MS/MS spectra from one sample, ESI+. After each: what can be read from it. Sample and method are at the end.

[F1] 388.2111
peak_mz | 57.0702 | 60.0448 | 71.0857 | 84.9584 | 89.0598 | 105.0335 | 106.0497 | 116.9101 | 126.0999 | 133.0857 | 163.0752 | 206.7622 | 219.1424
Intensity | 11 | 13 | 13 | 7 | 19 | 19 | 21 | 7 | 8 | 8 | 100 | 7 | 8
assignment | C4H9+ | - | C5H11+ | - | - | C7H5O+ | - | - | - | - | C10H11O2+ | - | -
Interpretation: Tentative composition C22H30NO5+. (p = 0.71). Observed at 394 s.

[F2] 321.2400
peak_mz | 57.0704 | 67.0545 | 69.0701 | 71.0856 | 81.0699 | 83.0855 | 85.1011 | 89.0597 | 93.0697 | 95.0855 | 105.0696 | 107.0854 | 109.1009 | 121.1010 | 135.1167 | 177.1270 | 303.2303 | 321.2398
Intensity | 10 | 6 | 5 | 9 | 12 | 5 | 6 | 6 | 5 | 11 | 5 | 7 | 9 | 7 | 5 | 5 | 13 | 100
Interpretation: Reads as siloxane background ion. A better scan would help confirm this. (p = 0.93). Observed at 404 s.

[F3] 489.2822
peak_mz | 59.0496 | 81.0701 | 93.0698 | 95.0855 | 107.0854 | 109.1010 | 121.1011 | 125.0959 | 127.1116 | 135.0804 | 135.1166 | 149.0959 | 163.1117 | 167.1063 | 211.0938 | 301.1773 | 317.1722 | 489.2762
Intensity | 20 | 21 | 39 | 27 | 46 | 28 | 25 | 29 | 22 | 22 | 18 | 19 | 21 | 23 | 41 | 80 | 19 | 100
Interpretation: Candidate ion formulas, none certain: C26H42NaO7+ (score 0.29, explains 100%). Low-mass fragments fit 163.1117 C11H15O+, 149.0959 C10H13O+, 135.1166 C10H15+, 135.0804 C9H11O+, 127.1116 C8H15O+, 125.0959 C8H13O+, 109.1010 C8H13+, 107.0854 C8H11+, 95.0855 C7H11+, 93.0698 C7H9+, 81.0701 C6H9+, 59.0496 C3H7O+. Observed at 358 s.

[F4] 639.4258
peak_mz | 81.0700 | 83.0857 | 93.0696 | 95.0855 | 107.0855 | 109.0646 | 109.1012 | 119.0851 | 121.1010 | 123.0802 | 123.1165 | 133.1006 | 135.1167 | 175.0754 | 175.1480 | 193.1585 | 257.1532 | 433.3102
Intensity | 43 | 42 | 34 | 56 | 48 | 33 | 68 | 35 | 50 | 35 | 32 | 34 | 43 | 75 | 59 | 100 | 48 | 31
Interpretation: Candidate ion formulas, none certain: C39H59O7+ (score 0.75, explains 96%). If right, neutral C39H58O7, [M+H]+. If C39H59O7+: assigned ions: 433.3102 C30H41O2+, 257.1532 C17H21O2+, 193.1585 C13H21O+, 175.1480 C13H19+, 175.0754 C11H11O2+, 135.1167 C10H15+, 133.1006 C10H13+, 123.1165 C9H15+, 123.0802 C8H11O+, 119.0851 C9H11+, 109.1012 C8H13+, 109.0646 C7H9O+, 107.0855 C8H11+, 95.0855 C7H11+, 93.0696 C7H9+, 83.0857 C6H11+, 81.0700 C6H9+. Observed at 370 s.

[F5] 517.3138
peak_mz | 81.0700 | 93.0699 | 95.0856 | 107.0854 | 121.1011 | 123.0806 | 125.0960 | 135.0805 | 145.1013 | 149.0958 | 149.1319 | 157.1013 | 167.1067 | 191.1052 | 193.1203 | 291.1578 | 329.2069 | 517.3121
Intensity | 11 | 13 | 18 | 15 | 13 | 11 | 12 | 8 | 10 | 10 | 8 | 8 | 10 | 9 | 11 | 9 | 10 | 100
assignment | C6H9+ | C7H9+ | C7H11+ | C8H11+ | - | C8H11O+ | C8H13O+ | C9H11O+ | C11H13+ | C10H13O+ | C11H17+ | C12H13+ | C10H15O2+ | - | C10H18NaO2+ | - | - | C28H46NaO7+ precursor
Interpretation: Tentative composition C28H46NaO7+. (p = 0.57). Observed at 364 s.

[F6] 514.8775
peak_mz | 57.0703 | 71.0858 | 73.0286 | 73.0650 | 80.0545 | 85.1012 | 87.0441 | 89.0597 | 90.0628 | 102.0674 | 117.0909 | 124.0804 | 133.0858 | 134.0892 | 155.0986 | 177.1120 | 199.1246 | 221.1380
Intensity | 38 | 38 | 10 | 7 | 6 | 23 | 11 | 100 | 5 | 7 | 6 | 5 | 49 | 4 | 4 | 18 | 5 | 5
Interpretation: Low-mass fragments fit 133.0858 C6H13O3+, 117.0909 C6H13O2+, 89.0597 C4H9O2+, 87.0441 C4H7O2+, 85.1012 C6H13+, 73.0650 C4H9O+, 73.0286 C3H5O2+, 71.0858 C5H11+, 57.0703 C4H9+. Observed at 413 s.

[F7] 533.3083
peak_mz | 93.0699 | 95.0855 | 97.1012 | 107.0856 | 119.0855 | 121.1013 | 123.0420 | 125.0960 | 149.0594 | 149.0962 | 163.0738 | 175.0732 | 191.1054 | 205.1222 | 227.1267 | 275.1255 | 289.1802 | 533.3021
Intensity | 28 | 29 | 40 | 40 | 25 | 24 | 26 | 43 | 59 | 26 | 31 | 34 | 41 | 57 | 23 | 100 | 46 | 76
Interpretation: Low-mass fragments fit 149.0962 C10H13O+, 125.0960 C8H13O+, 119.0855 C9H11+, 107.0856 C8H11+, 97.1012 C7H13+, 95.0855 C7H11+, 93.0699 C7H9+. Observed at 348 s.

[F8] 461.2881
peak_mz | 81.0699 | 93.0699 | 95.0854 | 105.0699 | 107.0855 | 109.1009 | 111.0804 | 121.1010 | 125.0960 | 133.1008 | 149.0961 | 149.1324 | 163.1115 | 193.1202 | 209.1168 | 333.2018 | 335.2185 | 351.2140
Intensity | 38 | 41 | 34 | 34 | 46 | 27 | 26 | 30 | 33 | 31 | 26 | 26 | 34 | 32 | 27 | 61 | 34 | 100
assignment | C6H9+ | C7H9+ | C7H11+ | C8H9+ | C8H11+ | C8H13+ | C7H11O+ | - | C8H13O+ | C10H13+ | C10H13O+ | C11H17+ | C11H15O+ | - | C12H17O3+ | - | - | -
Interpretation: Tentative composition C27H41O6+. This spectrum alone may not be enough to confirm it. (p = 0.52). Observed at 390 s.

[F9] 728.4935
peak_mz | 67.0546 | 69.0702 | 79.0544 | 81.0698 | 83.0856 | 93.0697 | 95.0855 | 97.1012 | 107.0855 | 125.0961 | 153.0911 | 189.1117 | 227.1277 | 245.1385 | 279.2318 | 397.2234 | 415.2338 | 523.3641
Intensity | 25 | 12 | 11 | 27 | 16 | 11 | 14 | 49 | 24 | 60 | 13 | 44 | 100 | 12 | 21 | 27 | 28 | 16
assignment | C5H7+ | C5H9+ | C6H7+ | C6H9+ | C6H11+ | C7H9+ | C7H11+ | C7H13+ | C8H11+ | C8H13O+ | C9H13O2+ | C9H17O4+ | C12H19O4+ | C12H21O5+ | C18H31O2+ | C24H31NO4+• | C21H35O8+ | C30H51O7+
Interpretation: Tentative composition C39H70NO11+. (p = 0.76). Observed at 475 s.

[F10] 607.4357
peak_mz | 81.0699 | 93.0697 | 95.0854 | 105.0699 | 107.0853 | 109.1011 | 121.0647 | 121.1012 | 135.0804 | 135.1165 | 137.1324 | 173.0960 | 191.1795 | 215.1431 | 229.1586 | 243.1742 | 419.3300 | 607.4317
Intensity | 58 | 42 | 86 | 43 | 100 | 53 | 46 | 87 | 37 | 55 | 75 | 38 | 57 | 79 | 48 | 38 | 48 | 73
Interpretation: Candidate ion formulas, none certain: C39H59O5+ (score 0.81, explains 100%). If right, neutral C39H58O5, [M+H]+. If C39H59O5+: peaks explained: 419.3300 C30H43O+, 243.1742 C17H23O+, 229.1586 C16H21O+, 215.1431 C15H19O+, 191.1795 C14H23+, 173.0960 C12H13O+, 137.1324 C10H17+, 135.1165 C10H15+, 135.0804 C9H11O+, 121.0647 C8H9O+, 109.1011 C8H13+, 107.0853 C8H11+, 105.0699 C8H9+, 95.0854 C7H11+, 93.0697 C7H9+, 81.0699 C6H9+. Observed at 468 s.

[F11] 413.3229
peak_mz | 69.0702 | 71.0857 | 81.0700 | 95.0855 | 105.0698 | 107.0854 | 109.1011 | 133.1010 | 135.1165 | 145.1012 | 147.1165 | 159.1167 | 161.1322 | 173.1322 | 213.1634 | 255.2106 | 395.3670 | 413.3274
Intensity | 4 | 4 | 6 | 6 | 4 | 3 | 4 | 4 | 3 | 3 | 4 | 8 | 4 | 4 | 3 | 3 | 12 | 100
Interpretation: Low-mass fragments fit 173.1322 C13H17+, 161.1322 C12H17+, 159.1167 C12H15+, 147.1165 C11H15+, 145.1012 C11H13+, 135.1165 C10H15+, 133.1010 C10H13+, 109.1011 C8H13+, 107.0854 C8H11+, 105.0698 C8H9+, 95.0855 C7H11+, 81.0700 C6H9+, 71.0857 C5H11+, 69.0702 C5H9+. Observed at 440 s.

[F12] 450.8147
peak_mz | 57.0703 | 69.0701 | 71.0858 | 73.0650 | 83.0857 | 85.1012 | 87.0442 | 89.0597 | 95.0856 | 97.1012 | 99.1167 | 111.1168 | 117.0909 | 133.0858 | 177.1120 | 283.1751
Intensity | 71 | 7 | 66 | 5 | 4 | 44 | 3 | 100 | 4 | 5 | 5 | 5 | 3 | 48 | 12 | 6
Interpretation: Low-mass fragments fit 133.0858 C6H13O3+, 99.1167 C7H15+, 89.0597 C4H9O2+, 85.1012 C6H13+, 71.0858 C5H11+, 69.0701 C5H9+, 57.0703 C4H9+. Observed at 409 s.

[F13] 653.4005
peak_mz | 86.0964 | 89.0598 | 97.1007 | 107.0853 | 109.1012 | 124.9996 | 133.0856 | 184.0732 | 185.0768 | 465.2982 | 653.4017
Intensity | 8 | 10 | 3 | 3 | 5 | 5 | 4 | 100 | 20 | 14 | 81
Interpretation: Low-mass fragments fit 89.0598 C4H9O2+, 86.0964 C5H12N+. Observed at 408 s.

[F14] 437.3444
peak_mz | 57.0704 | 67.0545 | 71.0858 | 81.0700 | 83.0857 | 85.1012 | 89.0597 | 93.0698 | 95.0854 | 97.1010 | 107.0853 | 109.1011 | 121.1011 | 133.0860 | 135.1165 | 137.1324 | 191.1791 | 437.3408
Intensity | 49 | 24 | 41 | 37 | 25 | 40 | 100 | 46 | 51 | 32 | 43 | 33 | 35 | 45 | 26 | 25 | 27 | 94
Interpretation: Low-mass fragments fit 137.1324 C10H17+, 135.1165 C10H15+, 133.0860 C6H13O3+, 109.1011 C8H13+, 107.0853 C8H11+, 97.1010 C7H13+, 95.0854 C7H11+, 93.0698 C7H9+, 89.0597 C4H9O2+, 85.1012 C6H13+, 83.0857 C6H11+, 81.0700 C6H9+, 71.0858 C5H11+, 67.0545 C5H7+, 57.0704 C4H9+. Observed at 388 s.

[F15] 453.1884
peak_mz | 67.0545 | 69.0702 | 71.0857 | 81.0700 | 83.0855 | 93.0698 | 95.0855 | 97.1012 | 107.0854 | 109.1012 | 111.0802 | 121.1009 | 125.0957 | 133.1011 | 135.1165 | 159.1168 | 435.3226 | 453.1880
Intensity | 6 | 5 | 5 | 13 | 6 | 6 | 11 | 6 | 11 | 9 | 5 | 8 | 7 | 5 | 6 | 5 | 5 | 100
assignment | C5H7+ | C5H9+ | C5H11+ | C6H9+ | C6H11+ | C7H9+ | C7H11+ | C7H13+ | C8H11+ | C8H13+ | C7H11O+ | - | C8H13O+ | C10H13+ | C10H15+ | C12H15+ | - | C24H30NaO7+ precursor
Interpretation: Likely formula C24H30O7 ([M+Na]+, ion C24H30NaO7+). A better scan would help confirm this. (p = 0.79). Observed at 389 s.

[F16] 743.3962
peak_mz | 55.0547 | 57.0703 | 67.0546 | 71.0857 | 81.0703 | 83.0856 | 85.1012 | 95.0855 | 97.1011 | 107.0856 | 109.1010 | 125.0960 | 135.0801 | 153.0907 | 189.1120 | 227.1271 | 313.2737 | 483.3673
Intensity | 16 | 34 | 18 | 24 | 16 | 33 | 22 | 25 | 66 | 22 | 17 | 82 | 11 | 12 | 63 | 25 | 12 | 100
assignment | C4H7+ | C4H9+ | C5H7+ | C5H11+ | C6H9+ | C6H11+ | C6H13+ | C7H11+ | C7H13+ | C8H11+ | C8H13+ | C8H13O+ | C9H11O+ | C9H13O2+ | C9H17O4+ | C12H19O4+ | C19H37O3+ | C28H51O6+
Interpretation: A weak lead: PI 25:1;O2, C34H63O15P, [M+H]+. (p = 0.65). Observed at 392 s.

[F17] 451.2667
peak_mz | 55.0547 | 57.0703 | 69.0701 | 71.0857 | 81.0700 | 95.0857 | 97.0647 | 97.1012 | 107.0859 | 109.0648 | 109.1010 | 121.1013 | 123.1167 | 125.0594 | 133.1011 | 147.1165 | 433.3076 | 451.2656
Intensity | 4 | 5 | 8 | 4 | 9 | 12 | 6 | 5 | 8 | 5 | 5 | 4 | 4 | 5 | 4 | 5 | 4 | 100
assignment | C4H7+ | C4H9+ | C5H9+ | C5H11+ | C6H9+ | C7H11+ | C6H9O+ | C7H13+ | C8H11+ | C7H9O+ | C8H13+ | - | C9H15+ | C7H9O2+ | C10H13+ | C11H15+ | - | C23H40NaO7+ precursor
Interpretation: Tentative composition C23H40NaO7+. Another ion of the same compound would help confirm this. (p = 0.90). Observed at 461 s.

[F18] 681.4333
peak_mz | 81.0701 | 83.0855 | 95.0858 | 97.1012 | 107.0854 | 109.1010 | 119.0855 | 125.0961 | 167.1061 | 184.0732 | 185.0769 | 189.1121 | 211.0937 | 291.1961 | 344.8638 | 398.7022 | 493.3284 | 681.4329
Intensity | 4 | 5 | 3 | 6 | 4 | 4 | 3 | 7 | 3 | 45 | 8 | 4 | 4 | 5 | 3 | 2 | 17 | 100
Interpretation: Candidate ion formulas, none certain: C39H62NaO8+ (score 0.33, explains 80%). Low-mass fragments fit 125.0961 C8H13O+, 119.0855 C9H11+, 109.1010 C8H13+, 107.0854 C8H11+, 97.1012 C7H13+, 95.0858 C7H11+, 83.0855 C6H11+, 81.0701 C6H9+. Observed at 436 s.

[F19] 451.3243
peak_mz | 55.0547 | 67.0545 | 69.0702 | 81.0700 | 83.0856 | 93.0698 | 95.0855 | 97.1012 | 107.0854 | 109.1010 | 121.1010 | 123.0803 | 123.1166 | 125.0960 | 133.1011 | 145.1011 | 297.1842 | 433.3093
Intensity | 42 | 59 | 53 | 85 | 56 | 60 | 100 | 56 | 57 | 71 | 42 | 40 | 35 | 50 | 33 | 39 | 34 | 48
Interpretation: Candidate ion formulas, none certain: C27H47O3S+ (score 0.15, explains 86%). Low-mass fragments fit 145.1011 C11H13+, 133.1011 C10H13+, 125.0960 C8H13O+, 123.1166 C9H15+, 123.0803 C8H11O+, 109.1010 C8H13+, 107.0854 C8H11+, 97.1012 C7H13+, 95.0855 C7H11+, 93.0698 C7H9+, 83.0856 C6H11+, 81.0700 C6H9+, 69.0702 C5H9+, 67.0545 C5H7+. Observed at 384 s.

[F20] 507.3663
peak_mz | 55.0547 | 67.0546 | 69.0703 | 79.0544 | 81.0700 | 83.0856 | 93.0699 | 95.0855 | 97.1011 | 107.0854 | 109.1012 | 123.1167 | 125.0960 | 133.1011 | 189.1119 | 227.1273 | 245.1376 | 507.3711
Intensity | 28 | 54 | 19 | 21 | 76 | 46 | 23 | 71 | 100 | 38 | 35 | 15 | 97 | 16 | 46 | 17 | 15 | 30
assignment | C4H7+ | C5H7+ | C5H9+ | C6H7+ | C6H9+ | C6H11+ | C7H9+ | C7H11+ | C7H13+ | C8H11+ | C8H13+ | C9H15+ | C8H13O+ | C10H13+ | C9H17O4+ | C12H19O4+ | C12H21O5+ | C30H51O6+ precursor
Interpretation: Tentative composition C30H51O6+. Observed at 426 s.

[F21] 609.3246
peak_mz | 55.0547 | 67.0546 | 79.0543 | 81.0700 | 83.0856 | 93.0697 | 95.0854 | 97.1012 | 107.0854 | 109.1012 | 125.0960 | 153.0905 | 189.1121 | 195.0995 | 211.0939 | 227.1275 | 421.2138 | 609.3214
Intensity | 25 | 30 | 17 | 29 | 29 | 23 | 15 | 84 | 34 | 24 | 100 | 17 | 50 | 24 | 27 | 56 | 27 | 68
assignment | C4H7+ | C5H7+ | C6H7+ | C6H9+ | C6H11+ | C7H9+ | C7H11+ | C7H13+ | C8H11+ | C8H13+ | C8H13O+ | C9H13O2+ | C9H17O4+ | C9H16NaO3+ | C9H16NaO4+ | C12H19O4+ | - | C30H50NaO11+ precursor
Interpretation: Tentative composition C30H50NaO11+. Observed at 359 s.

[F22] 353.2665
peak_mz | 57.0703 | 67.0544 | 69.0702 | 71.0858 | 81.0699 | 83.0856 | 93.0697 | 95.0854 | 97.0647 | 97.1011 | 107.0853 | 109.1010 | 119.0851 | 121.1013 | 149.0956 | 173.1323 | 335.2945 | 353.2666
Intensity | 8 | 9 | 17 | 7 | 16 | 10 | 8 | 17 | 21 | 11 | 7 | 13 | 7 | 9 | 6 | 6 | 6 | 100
assignment | C4H9+ | C5H7+ | C5H9+ | C5H11+ | C6H9+ | C6H11+ | C7H9+ | C7H11+ | C6H9O+ | C7H13+ | C8H11+ | C8H13+ | C9H11+ | - | C10H13O+ | C13H17+ | - | C19H38NaO4+ precursor
Interpretation: Tentative composition C19H38NaO4+. (p = 0.59). Observed at 468 s.

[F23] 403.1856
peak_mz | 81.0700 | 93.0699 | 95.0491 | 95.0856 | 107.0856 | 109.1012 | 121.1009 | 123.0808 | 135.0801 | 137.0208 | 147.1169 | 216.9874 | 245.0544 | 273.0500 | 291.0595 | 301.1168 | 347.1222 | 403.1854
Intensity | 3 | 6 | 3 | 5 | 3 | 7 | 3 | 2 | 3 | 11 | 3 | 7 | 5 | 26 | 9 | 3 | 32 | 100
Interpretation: Candidate ion formulas, none certain: C17H33NaO7P+ (score 0.16, explains 100%). Mass differences fit C4H8 to 347.1222. Low-mass fragments fit 147.1169 C11H15+, 135.0801 C9H11O+, 123.0808 C8H11O+, 109.1012 C8H13+, 107.0856 C8H11+, 95.0856 C7H11+, 95.0491 C6H7O+, 93.0699 C7H9+, 81.0700 C6H9+. Observed at 379 s.

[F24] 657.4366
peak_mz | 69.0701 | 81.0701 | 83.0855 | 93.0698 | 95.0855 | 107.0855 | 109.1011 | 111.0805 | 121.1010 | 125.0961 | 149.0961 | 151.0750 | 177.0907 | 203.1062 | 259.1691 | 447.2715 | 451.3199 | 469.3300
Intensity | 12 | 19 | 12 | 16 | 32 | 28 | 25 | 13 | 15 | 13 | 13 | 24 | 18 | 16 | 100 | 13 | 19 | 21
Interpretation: Candidate ion formulas, none certain: C39H61O8+ (score 0.77, explains 96%). If right, neutral C39H60O8, [M+H]+. If C39H61O8+: peaks explained: 469.3300 C30H45O4+, 451.3199 C30H43O3+, 259.1691 C17H23O2+, 203.1062 C13H15O2+, 177.0907 C11H13O2+, 151.0750 C9H11O2+, 149.0961 C10H13O+, 125.0961 C8H13O+, 111.0805 C7H11O+, 109.1011 C8H13+, 107.0855 C8H11+, 95.0855 C7H11+, 93.0698 C7H9+, 83.0855 C6H11+, 81.0701 C6H9+, 69.0701 C5H9+. Observed at 370 s.

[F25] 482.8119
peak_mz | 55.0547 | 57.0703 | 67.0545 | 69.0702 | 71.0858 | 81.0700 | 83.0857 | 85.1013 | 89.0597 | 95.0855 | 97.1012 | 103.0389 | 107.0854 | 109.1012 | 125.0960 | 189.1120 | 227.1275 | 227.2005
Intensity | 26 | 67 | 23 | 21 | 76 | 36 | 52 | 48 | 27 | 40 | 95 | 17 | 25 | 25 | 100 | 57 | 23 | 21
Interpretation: Low-mass fragments fit 125.0960 C8H13O+, 109.1012 C8H13+, 107.0854 C8H11+, 103.0389 C4H7O3+, 97.1012 C7H13+, 95.0855 C7H11+, 89.0597 C4H9O2+, 85.1013 C6H13+, 83.0857 C6H11+, 81.0700 C6H9+, 71.0858 C5H11+, 69.0702 C5H9+, 67.0545 C5H7+, 57.0703 C4H9+, 55.0547 C4H7+. Observed at 405 s.

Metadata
Source given for the study: environmental samples
Mass spectrometer: Q Exactive
Method: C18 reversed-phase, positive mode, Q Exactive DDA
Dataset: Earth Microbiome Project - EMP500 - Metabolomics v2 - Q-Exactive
